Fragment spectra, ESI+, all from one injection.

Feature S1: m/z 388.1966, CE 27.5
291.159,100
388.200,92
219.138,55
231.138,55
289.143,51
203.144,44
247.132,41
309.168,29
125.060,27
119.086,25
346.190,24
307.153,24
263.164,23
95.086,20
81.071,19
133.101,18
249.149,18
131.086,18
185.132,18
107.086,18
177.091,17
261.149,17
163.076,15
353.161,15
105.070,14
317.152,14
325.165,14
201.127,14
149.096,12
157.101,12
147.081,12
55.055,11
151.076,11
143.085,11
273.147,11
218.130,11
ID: Ion formula probably C18H30NO8+. The call may need more than this one scan. Estimated probability 0.69.
Peak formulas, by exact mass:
- 55.055 C4H7+
- 81.071 C6H9+
- 95.086 C7H11+
- 105.070 C8H9+
- 107.086 C8H11+
- 119.086 C9H11+
- 125.060 C7H9O2+
- 131.086 C10H11+
- 133.101 C10H13+
- 143.085 C11H11+
- 147.081 C10H11O+
- 149.096 C10H13O+
- 151.076 C9H11O2+
- 157.101 C12H13+
- 163.076 C10H11O2+
- 177.091 C11H13O2+
- 185.132 C14H17+
- 201.127 C14H17O+
- 203.144 C14H19O+
- 218.130 C14H18O2+•
- 219.138 C14H19O2+
- 231.138 C15H19O2+
- 249.149 C15H21O3+
- 261.149 C16H21O3+
- 325.165 C17H25O6+ (CH5NO2 lost)
- 353.161 C18H25O7+ (H2O + NH3 lost)
- 388.200 C18H30NO8+ precursor

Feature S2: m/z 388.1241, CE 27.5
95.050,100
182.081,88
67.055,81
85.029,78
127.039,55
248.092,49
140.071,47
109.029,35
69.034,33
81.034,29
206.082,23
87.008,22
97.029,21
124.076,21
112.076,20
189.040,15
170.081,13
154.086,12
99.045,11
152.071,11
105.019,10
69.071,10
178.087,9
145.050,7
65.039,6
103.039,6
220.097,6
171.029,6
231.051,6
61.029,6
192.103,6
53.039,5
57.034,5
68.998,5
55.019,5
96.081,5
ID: Ion C16H22NO10+, likely [M+H]+ of C16H21NO10; structure open. Estimated probability 0.85.
Peak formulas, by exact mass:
- 53.039 C4H5+
- 55.019 C3H3O+
- 57.034 C3H5O+
- 61.029 C2H5O2+
- 65.039 C5H5+
- 67.055 C5H7+
- 68.998 C3HO2+
- 69.034 C4H5O+
- 69.071 C5H9+
- 81.034 C5H5O+
- 85.029 C4H5O2+
- 87.008 C3H3O3+
- 95.050 C6H7O+
- 96.081 C6H10N+
- 97.029 C5H5O2+
- 99.045 C5H7O2+
- 103.039 C4H7O3+
- 105.019 C3H5O4+
- 109.029 C6H5O2+
- 112.076 C6H10NO+
- 124.076 C7H10NO+
- 127.039 C6H7O3+
- 140.071 C7H10NO2+
- 145.050 C6H9O4+
- 152.071 C8H10NO2+
- 154.086 C8H12NO2+
- 170.081 C8H12NO3+
- 171.029 C7H7O5+
- 178.087 C10H12NO2+
- 182.081 C9H12NO3+
- 189.040 C7H9O6+
- 192.103 C11H14NO2+
- 206.082 C11H12NO3+
- 220.097 C12H14NO3+
- 231.051 C9H11O7+
- 248.092 C13H14NO4+

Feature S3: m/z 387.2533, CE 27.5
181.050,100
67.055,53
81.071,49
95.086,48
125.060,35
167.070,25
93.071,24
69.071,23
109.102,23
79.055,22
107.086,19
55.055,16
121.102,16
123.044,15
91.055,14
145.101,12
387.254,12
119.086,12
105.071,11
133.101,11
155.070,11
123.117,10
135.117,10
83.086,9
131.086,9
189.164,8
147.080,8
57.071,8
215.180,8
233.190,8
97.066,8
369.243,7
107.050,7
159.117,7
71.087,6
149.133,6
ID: Ion C24H35O4+, likely [M+H]+ of C24H34O4; structure open. Estimated probability 0.81.
Peak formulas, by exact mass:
- 55.055 C4H7+
- 57.071 C4H9+
- 67.055 C5H7+
- 69.071 C5H9+
- 71.087 C5H11+
- 79.055 C6H7+
- 81.071 C6H9+
- 83.086 C6H11+
- 91.055 C7H7+
- 93.071 C7H9+
- 95.086 C7H11+
- 97.066 C6H9O+
- 105.071 C8H9+
- 107.050 C7H7O+
- 107.086 C8H11+
- 109.102 C8H13+
- 119.086 C9H11+
- 121.102 C9H13+
- 123.044 C7H7O2+
- 123.117 C9H15+
- 125.060 C7H9O2+
- 131.086 C10H11+
- 133.101 C10H13+
- 135.117 C10H15+
- 145.101 C11H13+
- 147.080 C10H11O+
- 149.133 C11H17+
- 155.070 C8H11O3+
- 159.117 C12H15+
- 167.070 C9H11O3+
- 181.050 C9H9O4+
- 189.164 C14H21+
- 215.180 C16H23+
- 233.190 C16H25O+
- 369.243 C24H33O3+ (H2O lost)
- 387.254 C24H35O4+ precursor

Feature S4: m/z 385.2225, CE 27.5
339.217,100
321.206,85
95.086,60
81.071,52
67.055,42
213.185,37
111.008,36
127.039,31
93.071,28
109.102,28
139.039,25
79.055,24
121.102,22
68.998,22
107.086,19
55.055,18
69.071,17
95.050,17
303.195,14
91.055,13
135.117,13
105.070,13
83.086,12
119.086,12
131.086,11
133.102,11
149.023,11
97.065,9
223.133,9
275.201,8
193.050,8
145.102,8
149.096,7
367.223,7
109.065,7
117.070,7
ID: Ion formula probably C20H33O7+. Estimated probability 0.50.
Peak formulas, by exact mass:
- 55.055 C4H7+
- 67.055 C5H7+
- 68.998 C3HO2+
- 69.071 C5H9+
- 79.055 C6H7+
- 81.071 C6H9+
- 83.086 C6H11+
- 91.055 C7H7+
- 93.071 C7H9+
- 95.050 C6H7O+
- 95.086 C7H11+
- 97.065 C6H9O+
- 105.070 C8H9+
- 107.086 C8H11+
- 109.065 C7H9O+
- 109.102 C8H13+
- 111.008 C5H3O3+
- 117.070 C9H9+
- 119.086 C9H11+
- 121.102 C9H13+
- 127.039 C6H7O3+
- 131.086 C10H11+
- 133.102 C10H13+
- 135.117 C10H15+
- 139.039 C7H7O3+
- 145.102 C11H13+
- 149.023 C8H5O3+
- 149.096 C10H13O+
- 193.050 C10H9O4+
- 213.185 C13H25O2+
- 223.133 C13H19O3+
- 275.201 C18H27O2+
- 321.206 C19H29O4+ (CH2O2 + H2O lost)
- 339.217 C19H31O5+ (CH2O2 lost)

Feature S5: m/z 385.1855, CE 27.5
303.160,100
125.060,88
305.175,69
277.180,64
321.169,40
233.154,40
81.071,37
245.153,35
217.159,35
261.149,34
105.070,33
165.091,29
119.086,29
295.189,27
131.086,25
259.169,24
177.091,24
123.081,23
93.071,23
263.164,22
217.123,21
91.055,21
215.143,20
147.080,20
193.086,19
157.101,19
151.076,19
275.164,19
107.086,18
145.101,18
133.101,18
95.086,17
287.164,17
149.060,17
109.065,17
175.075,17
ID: Ion formula probably C19H29O8+. Estimated probability 0.86.
Peak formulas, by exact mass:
- 81.071 C6H9+
- 91.055 C7H7+
- 93.071 C7H9+
- 95.086 C7H11+
- 105.070 C8H9+
- 107.086 C8H11+
- 109.065 C7H9O+
- 119.086 C9H11+
- 123.081 C8H11O+
- 125.060 C7H9O2+
- 131.086 C10H11+
- 133.101 C10H13+
- 145.101 C11H13+
- 147.080 C10H11O+
- 149.060 C9H9O2+
- 151.076 C9H11O2+
- 157.101 C12H13+
- 165.091 C10H13O2+
- 175.075 C11H11O2+
- 177.091 C11H13O2+
- 193.086 C11H13O3+
- 215.143 C15H19O+
- 217.123 C14H17O2+
- 217.159 C15H21O+
- 233.154 C15H21O2+
- 261.149 C16H21O3+
- 263.164 C16H23O3+
- 277.180 C17H25O3+
- 287.164 C18H23O3+ (CH6O5 lost)
- 303.160 C18H23O4+ (CH6O4 lost)
- 305.175 C18H25O4+ (CH4O4 lost)

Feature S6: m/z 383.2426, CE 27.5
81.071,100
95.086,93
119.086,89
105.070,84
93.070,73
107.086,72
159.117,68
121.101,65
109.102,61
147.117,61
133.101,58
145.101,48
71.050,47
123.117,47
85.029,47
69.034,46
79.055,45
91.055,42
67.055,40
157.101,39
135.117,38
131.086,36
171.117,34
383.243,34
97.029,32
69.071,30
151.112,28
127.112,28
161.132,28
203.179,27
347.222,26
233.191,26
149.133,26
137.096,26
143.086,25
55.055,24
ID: Ion C21H35O6+, likely [M+H]+ of C21H34O6; structure open. Estimated probability 0.77.
Peak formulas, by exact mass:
- 55.055 C4H7+
- 67.055 C5H7+
- 69.034 C4H5O+
- 69.071 C5H9+
- 71.050 C4H7O+
- 79.055 C6H7+
- 81.071 C6H9+
- 85.029 C4H5O2+
- 91.055 C7H7+
- 93.070 C7H9+
- 95.086 C7H11+
- 97.029 C5H5O2+
- 105.070 C8H9+
- 107.086 C8H11+
- 109.102 C8H13+
- 119.086 C9H11+
- 121.101 C9H13+
- 123.117 C9H15+
- 127.112 C8H15O+
- 131.086 C10H11+
- 133.101 C10H13+
- 135.117 C10H15+
- 137.096 C9H13O+
- 143.086 C11H11+
- 145.101 C11H13+
- 147.117 C11H15+
- 149.133 C11H17+
- 151.112 C10H15O+
- 157.101 C12H13+
- 159.117 C12H15+
- 161.132 C12H17+
- 171.117 C13H15+
- 203.179 C15H23+
- 233.191 C16H25O+
- 383.243 C21H35O6+ precursor

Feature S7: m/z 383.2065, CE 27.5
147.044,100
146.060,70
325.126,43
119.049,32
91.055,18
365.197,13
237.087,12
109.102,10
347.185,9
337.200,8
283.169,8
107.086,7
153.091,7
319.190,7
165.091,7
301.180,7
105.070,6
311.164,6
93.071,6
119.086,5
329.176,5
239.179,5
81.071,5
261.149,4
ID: Ion formula probably C20H31O7+. Estimated probability 0.82.
Structure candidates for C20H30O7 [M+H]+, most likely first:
- 0.13 CC1(C(=O)O)CCCC2(C)C1CCC13CC(CC(O)C12O)C(O)(CO)C3=O
- 0.87 none of these
Peak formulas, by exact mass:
- 81.071 C6H9+
- 91.055 C7H7+
- 93.071 C7H9+
- 105.070 C8H9+
- 107.086 C8H11+
- 109.102 C8H13+
- 119.049 C8H7O+
- 119.086 C9H11+
- 147.044 C9H7O2+
- 153.091 C9H13O2+
- 165.091 C10H13O2+
- 239.179 C18H23+
- 261.149 C16H21O3+
- 283.169 C19H23O2+
- 301.180 C19H25O3+ (CH6O4 lost)
- 311.164 C20H23O3+ (H8O4 lost)
- 319.190 C19H27O4+ (CH2O2 + H2O lost)
- 329.176 C20H25O4+ (3 H2O lost)
- 347.185 C20H27O5+ (2 H2O lost)
- 365.197 C20H29O6+ (H2O lost)

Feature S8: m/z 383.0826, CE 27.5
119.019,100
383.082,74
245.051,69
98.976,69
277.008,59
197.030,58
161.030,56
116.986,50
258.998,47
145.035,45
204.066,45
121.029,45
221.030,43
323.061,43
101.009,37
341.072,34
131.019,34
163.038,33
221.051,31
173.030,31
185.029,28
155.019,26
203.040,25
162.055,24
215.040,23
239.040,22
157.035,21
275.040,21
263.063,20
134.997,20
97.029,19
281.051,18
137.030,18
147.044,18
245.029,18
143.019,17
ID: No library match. Formula: undetermined. Mass differences fit C2H2O to 341.072, C2H4O2 to 323.061, C6H10O5 to 221.030. By mass alone: 97.029 C5H5O2+.

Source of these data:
Organism listed for the study: Nephrolepis auriculata
Mass spectrometer: Q Exactive
Data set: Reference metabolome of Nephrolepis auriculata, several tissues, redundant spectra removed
